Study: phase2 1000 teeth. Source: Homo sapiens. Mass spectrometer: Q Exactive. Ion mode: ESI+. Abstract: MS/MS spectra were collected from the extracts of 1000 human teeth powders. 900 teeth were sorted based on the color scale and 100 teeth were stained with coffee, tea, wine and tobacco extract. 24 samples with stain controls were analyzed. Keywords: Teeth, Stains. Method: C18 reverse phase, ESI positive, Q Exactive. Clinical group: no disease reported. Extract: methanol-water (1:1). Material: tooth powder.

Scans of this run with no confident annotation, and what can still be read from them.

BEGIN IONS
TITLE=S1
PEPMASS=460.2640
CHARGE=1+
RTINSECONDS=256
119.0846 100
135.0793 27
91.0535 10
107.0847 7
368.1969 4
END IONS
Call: Tentative composition C25H35N5NaO2+. This scan alone may not settle the call.
Structure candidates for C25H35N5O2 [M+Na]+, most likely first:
  N=C(N)c1ccc(OCCCC2CCN(CCCOc3ccc(C(=N)N)cc3)CC2)cc1 (27%)
  other (73%)
Peak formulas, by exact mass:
  91.0535 C7H7+
  107.0847 C8H11+
  119.0846 C9H11+
  135.0793 C9H11O+

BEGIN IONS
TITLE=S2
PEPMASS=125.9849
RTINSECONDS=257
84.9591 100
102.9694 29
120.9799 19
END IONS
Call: Likely calcium adduct ion: CaC3H4NO2+.

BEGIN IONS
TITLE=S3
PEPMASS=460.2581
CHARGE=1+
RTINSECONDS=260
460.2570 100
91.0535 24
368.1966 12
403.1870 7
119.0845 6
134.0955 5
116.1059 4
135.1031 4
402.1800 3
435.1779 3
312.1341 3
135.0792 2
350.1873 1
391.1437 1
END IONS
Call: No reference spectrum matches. No confident formula. By mass alone: 135.0792 C9H11O+, 134.0955 C9H12N+, 119.0845 C9H11+, 116.1059 C6H14NO+, 91.0535 C7H7+.
